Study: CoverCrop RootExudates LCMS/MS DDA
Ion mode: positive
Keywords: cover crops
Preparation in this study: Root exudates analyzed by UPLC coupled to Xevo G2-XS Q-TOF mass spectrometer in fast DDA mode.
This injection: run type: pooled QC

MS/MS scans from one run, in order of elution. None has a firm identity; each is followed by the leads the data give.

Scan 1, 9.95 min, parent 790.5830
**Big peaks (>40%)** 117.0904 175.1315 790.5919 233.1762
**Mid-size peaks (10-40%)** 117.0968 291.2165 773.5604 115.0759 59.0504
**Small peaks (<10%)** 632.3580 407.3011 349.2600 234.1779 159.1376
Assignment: Tentatively CC(O)COC(C)COC(C)COC(C)COC(C)COC(C)COC(C)COC(C)COC(C)COC(C)COC(C)COC(C)COC(C)CO (C39H80O14, [M+NH4]+).
Assigned peaks: 59.0504: C3H7O+ | 115.0759: C6H11O2+ | 117.0904: C6H13O2+ | 159.1376: C9H19O2+ | 175.1315: C9H19O3+ | 233.1762: C12H25O4+ | 291.2165: C15H31O5+ | 349.2600: C18H37O6+ | 407.3011: C21H43O7+ | 773.5604: C39H81O14+ (loss of NH3) | 790.5919: C39H84NO14+ precursor
Structure candidates for C39H80O14 [M+NH4]+, most likely first: 0.61 CC(O)COC(C)COC(C)COC(C)COC(C)COC(C)COC(C)COC(C)COC(C)COC(C)COC(C)COC(C)COC(C)CO | 0.39 other

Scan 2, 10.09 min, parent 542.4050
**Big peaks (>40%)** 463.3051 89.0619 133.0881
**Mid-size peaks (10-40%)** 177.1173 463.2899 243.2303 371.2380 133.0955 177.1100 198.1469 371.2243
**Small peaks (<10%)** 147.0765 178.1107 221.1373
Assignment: Best ion formula, uncertain: C30H56NO7+. Much of the strong signal is not assigned to this ion.

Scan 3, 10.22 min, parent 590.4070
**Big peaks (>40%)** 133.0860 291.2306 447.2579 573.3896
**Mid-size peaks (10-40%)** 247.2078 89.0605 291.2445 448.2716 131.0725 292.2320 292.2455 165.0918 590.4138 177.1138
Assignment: Best ion formula, uncertain: C34H56NO7+. A better scan would help confirm this.
Assigned peaks: 165.0918: C10H13O2+ | 247.2078: C17H27O+ | 291.2306: C19H31O2+ | 292.2455: C15H34NO4+ | 448.2716: C25H38NO6+ (loss of C9H18O)

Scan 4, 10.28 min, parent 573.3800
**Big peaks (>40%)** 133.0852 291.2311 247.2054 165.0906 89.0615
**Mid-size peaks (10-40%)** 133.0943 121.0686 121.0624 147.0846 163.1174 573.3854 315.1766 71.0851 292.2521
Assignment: Best ion formula, uncertain: C34H53O7+. This ion alone may not settle the call.
Assigned peaks: 71.0851: C5H11+ | 165.0906: C10H13O2+ | 247.2054: C17H27O+ | 291.2311: C19H31O2+ | 315.1766: C23H23O+ | 573.3854: C34H53O7+ precursor

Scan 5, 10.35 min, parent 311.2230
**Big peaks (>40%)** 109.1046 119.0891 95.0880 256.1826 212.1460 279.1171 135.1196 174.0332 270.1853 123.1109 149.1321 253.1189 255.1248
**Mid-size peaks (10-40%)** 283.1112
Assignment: Best ion formula, uncertain: C18H31O4+. This spectrum alone may not be enough to confirm it.

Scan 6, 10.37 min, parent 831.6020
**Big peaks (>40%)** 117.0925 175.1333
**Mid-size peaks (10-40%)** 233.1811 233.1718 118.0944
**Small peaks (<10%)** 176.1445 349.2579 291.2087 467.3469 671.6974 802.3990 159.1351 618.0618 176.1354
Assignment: [M+H]+ of C42H86O15, probably CC(O)COC(C)COC(C)COC(C)COC(C)COC(C)COC(C)COC(C)COC(C)COC(C)COC(C)COC(C)COC(C)COC(C)CO.
Assigned peaks: 117.0925: C6H13O2+ | 175.1333: C9H19O3+ | 291.2087: C22H27+ | 349.2579: C18H37O6+
Structure candidates for C42H86O15 [M+H]+, most likely first: 0.73 CC(O)COC(C)COC(C)COC(C)COC(C)COC(C)COC(C)COC(C)COC(C)COC(C)COC(C)COC(C)COC(C)COC(C)CO | 0.27 other

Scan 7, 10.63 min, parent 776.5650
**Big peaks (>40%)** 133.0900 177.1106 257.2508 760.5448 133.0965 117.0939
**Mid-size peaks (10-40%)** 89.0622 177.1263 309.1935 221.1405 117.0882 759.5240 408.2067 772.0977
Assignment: Best ion formula, uncertain: C38H82NO14+. A better scan would help confirm this.

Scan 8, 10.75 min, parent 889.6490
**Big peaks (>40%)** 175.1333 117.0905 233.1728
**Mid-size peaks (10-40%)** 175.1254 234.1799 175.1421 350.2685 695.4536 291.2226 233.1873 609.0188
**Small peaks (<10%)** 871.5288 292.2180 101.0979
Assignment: [M+H]+ of C45H92O16, probably CC(O)COC(C)COC(C)COC(C)COC(C)COC(C)COC(C)COC(C)COC(C)COC(C)COC(C)COC(C)COC(C)COC(C)COC(C)CO.
Assigned peaks: 117.0905: C6H13O2+ | 175.1333: C9H19O3+ | 233.1728: C12H25O4+
Structure candidates for C45H92O16 [M+H]+, most likely first: 0.71 CC(O)COC(C)COC(C)COC(C)COC(C)COC(C)COC(C)COC(C)COC(C)COC(C)COC(C)COC(C)COC(C)COC(C)COC(C)CO | 0.29 other

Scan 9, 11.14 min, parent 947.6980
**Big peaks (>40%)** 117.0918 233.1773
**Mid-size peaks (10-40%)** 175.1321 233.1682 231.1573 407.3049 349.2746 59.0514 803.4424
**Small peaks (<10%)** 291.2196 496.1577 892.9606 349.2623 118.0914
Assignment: Best ion formula, uncertain: C48H99O17+.
Assigned peaks: 117.0918: C6H13O2+ | 175.1321: C9H19O3+ | 231.1573: C12H23O4+ | 349.2746: C22H37O3+
Structure candidates for C48H98O17 [M+H]+, most likely first: 0.29 CC(O)COC(C)COC(C)COC(C)COC(C)COC(C)COC(C)COC(C)COC(C)COC(C)COC(C)COC(C)COC(C)COC(C)COC(C)COC(C)CO | 0.71 other

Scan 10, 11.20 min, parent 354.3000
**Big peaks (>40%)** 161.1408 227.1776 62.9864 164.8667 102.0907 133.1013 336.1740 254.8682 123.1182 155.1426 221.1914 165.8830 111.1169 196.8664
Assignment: Best ion formula, uncertain: C21H40NO3+.

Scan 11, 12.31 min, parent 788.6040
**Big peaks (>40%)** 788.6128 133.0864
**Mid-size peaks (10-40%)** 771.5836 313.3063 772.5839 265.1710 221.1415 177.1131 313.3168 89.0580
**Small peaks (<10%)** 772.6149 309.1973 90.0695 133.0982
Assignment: Best ion formula, uncertain: C40H86NO13+.
Assigned peaks: 133.0864: C6H13O3+ | 177.1131: C8H17O4+ | 771.5836: C40H83O13+ (loss of NH3) | 772.5839: C39H82NO13+ (loss of CH4) | 788.6128: C40H86NO13+ precursor

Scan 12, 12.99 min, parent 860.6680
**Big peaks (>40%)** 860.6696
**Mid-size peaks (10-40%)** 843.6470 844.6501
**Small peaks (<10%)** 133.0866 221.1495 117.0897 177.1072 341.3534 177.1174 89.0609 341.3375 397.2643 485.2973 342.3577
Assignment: Best ion formula, uncertain: C44H94NO14+. A better scan would help confirm this.
Assigned peaks: 89.0609: C4H9O2+ | 117.0897: C6H13O2+ | 133.0866: C6H13O3+ | 843.6470: C44H91O14+ (loss of NH3) | 860.6696: C44H94NO14+ precursor
Structure candidates for C44H90O14 [M+NH4]+, most likely first: 0.21 CCCCCCCCCCCCCCCCCCOCCOCCOCCOCCOCCOCCOCCOCCOCCOCCOCCOCCOCCO | 0.79 other

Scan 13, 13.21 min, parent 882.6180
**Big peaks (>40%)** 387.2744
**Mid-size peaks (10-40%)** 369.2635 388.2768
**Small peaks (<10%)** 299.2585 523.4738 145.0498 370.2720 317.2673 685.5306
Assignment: C45H88NO15+; most likely C45H84O15 as [M+NH4]+. No structure assigned.
Assigned peaks: 145.0498: C6H9O4+ | 299.2585: C18H35O3+ | 369.2635: C21H37O5+ | 370.2720: C24H36NO2+ | 387.2744: C21H39O6+ | 523.4738: C33H63O4+

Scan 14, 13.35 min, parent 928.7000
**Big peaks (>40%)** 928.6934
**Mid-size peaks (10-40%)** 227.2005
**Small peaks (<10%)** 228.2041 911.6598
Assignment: Best ion formula, uncertain: C48H98NO15+. A better scan would help confirm this.
Assigned peaks: 227.2005: C14H27O2+ | 928.6934: C48H98NO15+ precursor
Structure candidates for C48H94O15 [M+NH4]+, most likely first: 0.26 CCCCCCCCCCCC(=O)OCCOCCOCCOCCOCCOCCOCCOCCOCCOCCOCCOCCOC(=O)CCCCCCCCCCC | 0.74 other

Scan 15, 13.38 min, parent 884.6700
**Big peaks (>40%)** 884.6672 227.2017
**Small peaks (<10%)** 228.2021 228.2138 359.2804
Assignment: Likely CCCCCCCCCCCC(=O)OCCOCCOCCOCCOCCOCCOCCOCCOCCOCCOCCOC(=O)CCCCCCCCCCC or a close isomer (C46H90O14, [M+NH4]+).
Assigned peaks: 227.2017: C14H27O2+ | 884.6672: C46H94NO14+ precursor
Structure candidates for C46H90O14 [M+NH4]+, most likely first: 0.79 CCCCCCCCCCCC(=O)OCCOCCOCCOCCOCCOCCOCCOCCOCCOCCOCCOC(=O)CCCCCCCCCCC | 0.21 other

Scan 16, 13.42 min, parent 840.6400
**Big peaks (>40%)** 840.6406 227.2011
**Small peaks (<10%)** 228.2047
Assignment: Likely CCCCCCCCCCCC(=O)OCCOCCOCCOCCOCCOCCOCCOCCOCCOCCOC(=O)CCCCCCCCCCC or a close isomer (C44H86O13, [M+NH4]+).
Assigned peaks: 227.2011: C14H27O2+ | 840.6406: C44H90NO13+ precursor
Structure candidates for C44H86O13 [M+NH4]+, most likely first: 0.79 CCCCCCCCCCCC(=O)OCCOCCOCCOCCOCCOCCOCCOCCOCCOCCOC(=O)CCCCCCCCCCC | 0.21 other

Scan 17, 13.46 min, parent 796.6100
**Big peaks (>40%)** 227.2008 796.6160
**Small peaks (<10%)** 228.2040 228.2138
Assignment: Tentatively CCCCCCCCCCCC(=O)OCCOCCOCCOCCOCCOCCOCCOCCOCCOC(=O)CCCCCCCCCCC or a related isomer (C42H82O12, [M+NH4]+).
Assigned peaks: 227.2008: C14H27O2+ | 796.6160: C42H86NO12+ precursor
Structure candidates for C42H82O12 [M+NH4]+, most likely first: 0.56 CCCCCCCCCCCC(=O)OCCOCCOCCOCCOCCOCCOCCOCCOCCOC(=O)CCCCCCCCCCC | 0.03 CCCCCCCCCCCCCC(=O)OCCOCCOCCOCCOCCOCCOCCOCCOCCOC(=O)CCCCCCCCC (in silico) | 0.41 other

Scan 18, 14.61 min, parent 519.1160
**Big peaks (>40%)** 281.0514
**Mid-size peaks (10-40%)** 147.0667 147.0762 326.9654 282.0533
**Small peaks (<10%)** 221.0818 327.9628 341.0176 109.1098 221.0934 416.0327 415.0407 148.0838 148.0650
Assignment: Reads as siloxane background ion.

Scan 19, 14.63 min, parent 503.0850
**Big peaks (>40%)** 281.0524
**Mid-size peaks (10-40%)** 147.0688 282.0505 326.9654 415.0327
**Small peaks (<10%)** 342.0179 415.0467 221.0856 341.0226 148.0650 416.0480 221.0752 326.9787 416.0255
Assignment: Reads as siloxane background ion.

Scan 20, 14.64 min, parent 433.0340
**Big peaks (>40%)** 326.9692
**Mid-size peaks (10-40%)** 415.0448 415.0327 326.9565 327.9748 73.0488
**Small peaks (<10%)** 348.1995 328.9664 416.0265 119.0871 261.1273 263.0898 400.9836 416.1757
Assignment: Reads as inorganic or metal-containing ion. A better scan would help confirm this.

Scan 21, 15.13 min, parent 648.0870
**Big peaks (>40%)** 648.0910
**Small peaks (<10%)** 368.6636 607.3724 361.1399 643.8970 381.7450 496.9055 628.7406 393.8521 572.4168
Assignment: Reads as inorganic or metal-containing ion.

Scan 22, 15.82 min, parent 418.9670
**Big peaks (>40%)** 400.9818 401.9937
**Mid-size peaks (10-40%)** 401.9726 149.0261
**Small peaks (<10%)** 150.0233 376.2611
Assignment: Reads as inorganic or metal-containing ion. A better scan would help confirm this.

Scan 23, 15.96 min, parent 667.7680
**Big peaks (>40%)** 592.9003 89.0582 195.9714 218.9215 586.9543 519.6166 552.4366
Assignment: Reads as inorganic or metal-containing ion.
